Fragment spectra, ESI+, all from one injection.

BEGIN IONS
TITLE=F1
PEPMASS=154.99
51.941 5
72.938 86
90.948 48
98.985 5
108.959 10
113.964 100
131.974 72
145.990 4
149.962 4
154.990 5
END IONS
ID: Reads as inorganic or metal-containing ion. Retention 4.4 min.

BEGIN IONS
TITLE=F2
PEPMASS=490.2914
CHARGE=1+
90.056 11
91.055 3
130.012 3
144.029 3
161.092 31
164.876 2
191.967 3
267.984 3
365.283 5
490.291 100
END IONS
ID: By mass alone: 161.092 C6H13N2O3+, 144.029 C5H6NO4+, 91.055 C7H7+. Retention 4.4 min.

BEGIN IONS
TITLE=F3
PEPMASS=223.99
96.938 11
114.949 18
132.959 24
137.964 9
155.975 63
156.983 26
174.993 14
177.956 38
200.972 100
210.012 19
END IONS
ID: Reads as inorganic or metal-containing ion. Retention 4.4 min.

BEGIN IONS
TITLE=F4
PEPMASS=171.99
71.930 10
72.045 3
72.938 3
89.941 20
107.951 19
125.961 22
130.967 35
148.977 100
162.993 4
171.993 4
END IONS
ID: Reads as inorganic or metal-containing ion. Retention 4.4 min.

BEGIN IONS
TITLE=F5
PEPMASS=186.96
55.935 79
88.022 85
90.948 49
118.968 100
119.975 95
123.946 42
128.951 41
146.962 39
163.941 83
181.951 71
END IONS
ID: Reads as inorganic or metal-containing ion. Retention 4.4 min.

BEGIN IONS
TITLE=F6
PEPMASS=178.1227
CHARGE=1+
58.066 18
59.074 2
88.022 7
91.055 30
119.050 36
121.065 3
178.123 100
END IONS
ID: By mass alone: 121.065 C8H9O+, 91.055 C7H7+. Retention 4.4 min.

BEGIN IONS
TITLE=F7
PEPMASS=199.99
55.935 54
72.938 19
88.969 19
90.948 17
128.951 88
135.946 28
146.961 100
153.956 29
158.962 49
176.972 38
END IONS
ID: Reads as inorganic or metal-containing ion. Retention 4.4 min.

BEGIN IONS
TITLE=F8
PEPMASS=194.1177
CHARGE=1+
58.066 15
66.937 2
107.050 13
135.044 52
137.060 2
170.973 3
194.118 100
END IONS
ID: By mass alone: 107.050 C7H7O+. Retention 4.4 min.

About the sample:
Source: Penicillium viridicatum
Acquired on: Q Exactive Plus
Preparation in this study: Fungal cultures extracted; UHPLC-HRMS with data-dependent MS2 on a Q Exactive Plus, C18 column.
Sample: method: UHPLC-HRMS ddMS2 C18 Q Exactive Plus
Study: environmental fungi dataset 01
